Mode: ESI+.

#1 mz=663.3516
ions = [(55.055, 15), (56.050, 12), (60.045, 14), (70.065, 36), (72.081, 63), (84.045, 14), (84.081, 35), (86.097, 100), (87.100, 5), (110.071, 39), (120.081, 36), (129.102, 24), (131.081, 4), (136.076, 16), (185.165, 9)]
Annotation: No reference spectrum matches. Formula: undetermined. Small ions: 136.076 C8H10NO+, 129.102 C6H13N2O+, 120.081 C8H10N+, 110.071 C5H8N3+, 86.097 C5H12N+, 84.081 C5H10N+, 84.045 C4H6NO+, 72.081 C4H10N+, 70.065 C4H8N+, 60.045 C2H6NO+, 56.050 C3H6N+, 55.055 C4H7+. Often a marker: 136.076 (tyrosine immonium), 120.081 (phenylalanine immonium), 110.071 (histidine immonium); isomers are possible. It comes off at 4.7 min.

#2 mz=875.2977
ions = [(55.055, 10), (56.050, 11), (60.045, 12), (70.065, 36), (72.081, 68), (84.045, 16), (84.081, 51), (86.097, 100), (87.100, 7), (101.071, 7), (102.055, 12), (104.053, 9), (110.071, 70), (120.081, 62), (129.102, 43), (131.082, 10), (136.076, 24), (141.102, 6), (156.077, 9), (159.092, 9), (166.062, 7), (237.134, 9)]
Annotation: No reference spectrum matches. Formula: undetermined. Small ions: 159.092 C10H11N2+, 156.077 C6H10N3O2+, 136.076 C8H10NO+, 131.082 C5H11N2O2+, 129.102 C6H13N2O+, 120.081 C8H10N+, 110.071 C5H8N3+, 102.055 C4H8NO2+, 101.071 C4H9N2O+, 86.097 C5H12N+, 84.081 C5H10N+, 84.045 C4H6NO+, 72.081 C4H10N+, 70.065 C4H8N+, 60.045 C2H6NO+, 56.050 C3H6N+, 55.055 C4H7+. Often a marker: 136.076 (tyrosine immonium), 120.081 (phenylalanine immonium), 110.071 (histidine immonium); isomers are possible. It comes off at 4.8 min.

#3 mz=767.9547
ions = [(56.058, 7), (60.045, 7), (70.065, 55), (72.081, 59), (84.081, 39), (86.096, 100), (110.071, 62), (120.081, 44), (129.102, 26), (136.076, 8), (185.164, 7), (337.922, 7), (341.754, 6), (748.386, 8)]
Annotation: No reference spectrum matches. Formula: undetermined. Small ions: 136.076 C8H10NO+, 129.102 C6H13N2O+, 120.081 C8H10N+, 110.071 C5H8N3+, 86.096 C5H12N+, 84.081 C5H10N+, 72.081 C4H10N+, 70.065 C4H8N+, 60.045 C2H6NO+. Often a marker: 120.081 (phenylalanine immonium), 110.071 (histidine immonium), 86.096 (leucine or isoleucine immonium); isomers are possible. It comes off at 5.0 min.

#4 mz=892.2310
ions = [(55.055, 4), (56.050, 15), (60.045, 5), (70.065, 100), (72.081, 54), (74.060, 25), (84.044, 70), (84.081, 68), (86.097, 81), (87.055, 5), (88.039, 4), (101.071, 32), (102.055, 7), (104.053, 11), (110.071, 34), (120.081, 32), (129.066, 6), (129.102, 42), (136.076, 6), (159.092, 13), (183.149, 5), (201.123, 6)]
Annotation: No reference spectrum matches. Formula: undetermined. Small ions: 159.092 C10H11N2+, 136.076 C8H10NO+, 129.102 C6H13N2O+, 129.066 C5H9N2O2+, 120.081 C8H10N+, 110.071 C5H8N3+, 102.055 C4H8NO2+, 101.071 C4H9N2O+, 86.097 C5H12N+, 84.081 C5H10N+, 84.044 C4H6NO+, 74.060 C3H8NO+, 72.081 C4H10N+, 70.065 C4H8N+. Often a marker: 120.081 (phenylalanine immonium), 110.071 (histidine immonium), 86.097 (leucine or isoleucine immonium); isomers are possible. It comes off at 5.4 min.

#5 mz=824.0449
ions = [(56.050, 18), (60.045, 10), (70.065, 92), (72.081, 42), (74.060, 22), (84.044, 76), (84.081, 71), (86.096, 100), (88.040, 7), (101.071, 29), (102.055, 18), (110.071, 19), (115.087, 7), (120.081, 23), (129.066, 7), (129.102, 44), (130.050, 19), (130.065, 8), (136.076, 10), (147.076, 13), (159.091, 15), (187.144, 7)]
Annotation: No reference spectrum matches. Formula: undetermined. Small ions: 159.091 C10H11N2+, 147.076 C5H11N2O3+, 136.076 C8H10NO+, 130.065 C9H8N+, 130.050 C5H8NO3+, 129.102 C6H13N2O+, 129.066 C5H9N2O2+, 120.081 C8H10N+, 115.087 C5H11N2O+, 110.071 C5H8N3+, 102.055 C4H8NO2+, 101.071 C4H9N2O+, 88.040 C3H6NO2+, 86.096 C5H12N+, 84.081 C5H10N+, 84.044 C4H6NO+, 74.060 C3H8NO+, 72.081 C4H10N+, 70.065 C4H8N+, 60.045 C2H6NO+, 56.050 C3H6N+. Often a marker: 120.081 (phenylalanine immonium), 110.071 (histidine immonium), 86.096 (leucine or isoleucine immonium); isomers are possible. It comes off at 5.4 min.

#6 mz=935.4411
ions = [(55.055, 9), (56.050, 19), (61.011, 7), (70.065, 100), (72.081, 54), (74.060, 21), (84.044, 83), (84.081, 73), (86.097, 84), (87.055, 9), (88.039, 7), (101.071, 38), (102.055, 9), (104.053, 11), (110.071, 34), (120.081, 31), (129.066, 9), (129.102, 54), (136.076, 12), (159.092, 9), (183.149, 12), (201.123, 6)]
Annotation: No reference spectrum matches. Formula: undetermined. Small ions: 159.092 C10H11N2+, 136.076 C8H10NO+, 129.102 C6H13N2O+, 129.066 C5H9N2O2+, 120.081 C8H10N+, 110.071 C5H8N3+, 102.055 C4H8NO2+, 101.071 C4H9N2O+, 88.039 C3H6NO2+, 87.055 C3H7N2O+, 86.097 C5H12N+, 84.081 C5H10N+, 84.044 C4H6NO+, 74.060 C3H8NO+, 72.081 C4H10N+, 70.065 C4H8N+, 56.050 C3H6N+, 55.055 C4H7+. Often a marker: 120.081 (phenylalanine immonium), 110.071 (histidine immonium), 86.097 (leucine or isoleucine immonium); isomers are possible. It comes off at 5.5 min.

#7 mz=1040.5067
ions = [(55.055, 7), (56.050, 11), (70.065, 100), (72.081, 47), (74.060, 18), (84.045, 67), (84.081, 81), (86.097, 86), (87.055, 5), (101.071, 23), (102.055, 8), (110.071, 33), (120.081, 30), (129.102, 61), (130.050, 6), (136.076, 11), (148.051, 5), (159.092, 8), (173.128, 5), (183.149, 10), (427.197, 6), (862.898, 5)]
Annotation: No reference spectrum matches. Formula: undetermined. Small ions: 136.076 C8H10NO+, 130.050 C5H8NO3+, 129.102 C6H13N2O+, 120.081 C8H10N+, 110.071 C5H8N3+, 102.055 C4H8NO2+, 101.071 C4H9N2O+, 87.055 C3H7N2O+, 86.097 C5H12N+, 84.081 C5H10N+, 84.045 C4H6NO+, 74.060 C3H8NO+, 72.081 C4H10N+, 70.065 C4H8N+, 56.050 C3H6N+, 55.055 C4H7+. Often a marker: 120.081 (phenylalanine immonium), 110.071 (histidine immonium), 86.097 (leucine or isoleucine immonium); isomers are possible. It comes off at 5.5 min.

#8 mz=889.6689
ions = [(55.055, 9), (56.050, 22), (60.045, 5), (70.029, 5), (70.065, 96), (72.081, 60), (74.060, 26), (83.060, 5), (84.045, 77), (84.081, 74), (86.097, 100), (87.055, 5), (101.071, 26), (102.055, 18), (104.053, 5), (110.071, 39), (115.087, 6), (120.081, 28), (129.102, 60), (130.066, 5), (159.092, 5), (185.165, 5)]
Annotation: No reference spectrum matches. Formula: undetermined. Small ions: 159.092 C10H11N2+, 129.102 C6H13N2O+, 120.081 C8H10N+, 115.087 C5H11N2O+, 110.071 C5H8N3+, 102.055 C4H8NO2+, 101.071 C4H9N2O+, 87.055 C3H7N2O+, 86.097 C5H12N+, 84.081 C5H10N+, 84.045 C4H6NO+, 83.060 C4H7N2+, 74.060 C3H8NO+, 72.081 C4H10N+, 70.065 C4H8N+, 70.029 C3H4NO+, 56.050 C3H6N+, 55.055 C4H7+. Often a marker: 120.081 (phenylalanine immonium), 110.071 (histidine immonium), 86.097 (leucine or isoleucine immonium); isomers are possible. It comes off at 5.5 min.

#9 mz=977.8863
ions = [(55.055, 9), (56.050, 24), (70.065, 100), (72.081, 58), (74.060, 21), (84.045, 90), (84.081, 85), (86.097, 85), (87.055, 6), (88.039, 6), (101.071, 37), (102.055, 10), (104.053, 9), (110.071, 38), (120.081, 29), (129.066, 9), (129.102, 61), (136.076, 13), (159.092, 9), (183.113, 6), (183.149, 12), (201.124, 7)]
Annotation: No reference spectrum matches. Formula: undetermined. Small ions: 159.092 C10H11N2+, 136.076 C8H10NO+, 129.102 C6H13N2O+, 129.066 C5H9N2O2+, 120.081 C8H10N+, 110.071 C5H8N3+, 102.055 C4H8NO2+, 101.071 C4H9N2O+, 88.039 C3H6NO2+, 87.055 C3H7N2O+, 86.097 C5H12N+, 84.081 C5H10N+, 84.045 C4H6NO+, 74.060 C3H8NO+, 72.081 C4H10N+, 70.065 C4H8N+, 56.050 C3H6N+, 55.055 C4H7+. Often a marker: 120.081 (phenylalanine immonium), 110.071 (histidine immonium), 86.097 (leucine or isoleucine immonium); isomers are possible. It comes off at 5.6 min.

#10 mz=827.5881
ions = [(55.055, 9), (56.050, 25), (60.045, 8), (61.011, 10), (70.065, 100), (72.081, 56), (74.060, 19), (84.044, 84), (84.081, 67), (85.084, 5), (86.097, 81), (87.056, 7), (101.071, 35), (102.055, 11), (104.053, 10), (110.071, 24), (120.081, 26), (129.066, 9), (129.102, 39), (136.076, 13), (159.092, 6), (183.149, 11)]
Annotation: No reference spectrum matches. Formula: undetermined. Small ions: 159.092 C10H11N2+, 136.076 C8H10NO+, 129.102 C6H13N2O+, 129.066 C5H9N2O2+, 120.081 C8H10N+, 110.071 C5H8N3+, 102.055 C4H8NO2+, 101.071 C4H9N2O+, 87.056 C3H7N2O+, 86.097 C5H12N+, 84.081 C5H10N+, 84.044 C4H6NO+, 74.060 C3H8NO+, 72.081 C4H10N+, 70.065 C4H8N+, 60.045 C2H6NO+, 56.050 C3H6N+, 55.055 C4H7+. Often a marker: 120.081 (phenylalanine immonium), 110.071 (histidine immonium), 86.097 (leucine or isoleucine immonium); isomers are possible. It comes off at 5.6 min.

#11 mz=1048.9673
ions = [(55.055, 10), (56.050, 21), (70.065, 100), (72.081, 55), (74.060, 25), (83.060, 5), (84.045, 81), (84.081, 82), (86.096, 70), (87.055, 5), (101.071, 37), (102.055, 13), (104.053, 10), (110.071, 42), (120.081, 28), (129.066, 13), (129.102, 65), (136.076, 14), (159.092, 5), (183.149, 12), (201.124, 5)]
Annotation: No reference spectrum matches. Formula: undetermined. Small ions: 136.076 C8H10NO+, 129.102 C6H13N2O+, 129.066 C5H9N2O2+, 120.081 C8H10N+, 110.071 C5H8N3+, 102.055 C4H8NO2+, 101.071 C4H9N2O+, 86.096 C5H12N+, 84.081 C5H10N+, 84.045 C4H6NO+, 74.060 C3H8NO+, 72.081 C4H10N+, 70.065 C4H8N+, 56.050 C3H6N+, 55.055 C4H7+. Often a marker: 120.081 (phenylalanine immonium), 110.071 (histidine immonium), 86.096 (leucine or isoleucine immonium); isomers are possible. It comes off at 5.7 min.

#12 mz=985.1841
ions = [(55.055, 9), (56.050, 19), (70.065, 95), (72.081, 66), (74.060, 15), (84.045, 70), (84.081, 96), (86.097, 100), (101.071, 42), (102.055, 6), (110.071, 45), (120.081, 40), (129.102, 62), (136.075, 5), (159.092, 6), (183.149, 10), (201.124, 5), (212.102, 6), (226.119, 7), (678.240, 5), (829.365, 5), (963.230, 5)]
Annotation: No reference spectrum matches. Formula: undetermined. Small ions: 159.092 C10H11N2+, 129.102 C6H13N2O+, 120.081 C8H10N+, 110.071 C5H8N3+, 102.055 C4H8NO2+, 101.071 C4H9N2O+, 86.097 C5H12N+, 84.081 C5H10N+, 84.045 C4H6NO+, 74.060 C3H8NO+, 72.081 C4H10N+, 70.065 C4H8N+, 56.050 C3H6N+, 55.055 C4H7+. Often a marker: 120.081 (phenylalanine immonium), 110.071 (histidine immonium), 86.097 (leucine or isoleucine immonium); isomers are possible. It comes off at 5.7 min.

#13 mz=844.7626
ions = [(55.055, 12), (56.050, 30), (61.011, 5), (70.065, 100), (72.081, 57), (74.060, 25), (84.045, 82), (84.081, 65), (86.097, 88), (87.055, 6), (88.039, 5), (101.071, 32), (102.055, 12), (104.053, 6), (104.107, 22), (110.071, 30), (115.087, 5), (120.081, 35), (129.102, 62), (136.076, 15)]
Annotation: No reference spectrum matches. Formula: undetermined. Small ions: 136.076 C8H10NO+, 129.102 C6H13N2O+, 120.081 C8H10N+, 110.071 C5H8N3+, 104.107 C5H14NO+, 102.055 C4H8NO2+, 101.071 C4H9N2O+, 87.055 C3H7N2O+, 86.097 C5H12N+, 84.081 C5H10N+, 84.045 C4H6NO+, 74.060 C3H8NO+, 72.081 C4H10N+, 70.065 C4H8N+, 56.050 C3H6N+, 55.055 C4H7+. Often a marker: 120.081 (phenylalanine immonium), 110.071 (histidine immonium), 104.107 (choline); isomers are possible. It comes off at 5.8 min.

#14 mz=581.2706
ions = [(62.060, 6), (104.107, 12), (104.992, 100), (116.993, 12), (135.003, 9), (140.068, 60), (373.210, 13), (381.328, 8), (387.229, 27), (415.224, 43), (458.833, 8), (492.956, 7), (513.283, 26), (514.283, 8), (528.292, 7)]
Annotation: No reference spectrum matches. Formula: undetermined. Small ions: 104.107 C5H14NO+, 62.060 C2H8NO+. It comes off at 6.7 min.

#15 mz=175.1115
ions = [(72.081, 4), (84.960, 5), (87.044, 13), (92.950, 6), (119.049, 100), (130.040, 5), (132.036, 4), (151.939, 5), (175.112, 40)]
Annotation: Tentative composition C12H15O+. May be an in-source fragment. It comes off at 6.9 min.
Annotated peaks: m/z 119.049 C8H7O+; m/z 175.112 C12H15O+ (precursor)

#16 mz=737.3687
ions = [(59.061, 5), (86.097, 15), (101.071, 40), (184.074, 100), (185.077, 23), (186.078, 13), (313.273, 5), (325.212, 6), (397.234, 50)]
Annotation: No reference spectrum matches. Formula: undetermined. Small ions: 101.071 C4H9N2O+, 86.097 C5H12N+. It comes off at 8.1 min.

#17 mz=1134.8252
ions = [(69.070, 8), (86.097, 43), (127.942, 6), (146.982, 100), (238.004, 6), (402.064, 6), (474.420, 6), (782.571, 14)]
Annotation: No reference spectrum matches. Formula: undetermined. Small ions: 86.097 C5H12N+, 69.070 C5H9+. Often a marker: 86.097 (leucine or isoleucine immonium); isomers are possible. It comes off at 8.2 min.

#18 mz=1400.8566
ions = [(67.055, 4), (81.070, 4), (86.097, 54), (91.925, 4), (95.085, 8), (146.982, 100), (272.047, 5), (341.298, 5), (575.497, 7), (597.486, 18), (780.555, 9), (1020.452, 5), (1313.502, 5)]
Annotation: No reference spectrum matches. Formula: undetermined. Small ions: 95.085 C7H11+, 86.097 C5H12N+. Often a marker: 86.097 (leucine or isoleucine immonium); isomers are possible. It comes off at 9.1 min.

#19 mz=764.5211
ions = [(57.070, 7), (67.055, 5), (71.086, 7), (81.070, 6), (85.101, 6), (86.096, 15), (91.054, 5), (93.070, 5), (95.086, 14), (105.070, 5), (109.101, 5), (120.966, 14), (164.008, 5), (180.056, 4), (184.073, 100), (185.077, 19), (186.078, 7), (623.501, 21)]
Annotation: Tentative composition C43H75NO8P+. It comes off at 9.1 min.
Annotated peaks: m/z 57.070 C4H9+; m/z 67.055 C5H7+; m/z 71.086 C5H11+; m/z 81.070 C6H9+; m/z 85.101 C6H13+; m/z 86.096 C5H12N+; m/z 91.054 C7H7+; m/z 93.070 C7H9+; m/z 95.086 C7H11+; m/z 105.070 C8H9+; m/z 109.101 C8H13+; m/z 184.073 C5H15NO4P+

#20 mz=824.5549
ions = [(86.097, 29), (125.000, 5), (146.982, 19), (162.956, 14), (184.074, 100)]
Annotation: Tentative composition C47H80NNaO7P+. Another ion of the same compound would help confirm this. It comes off at 9.1 min.
Annotated peaks: m/z 86.097 C5H12N+; m/z 146.982 C2H5NaO4P+
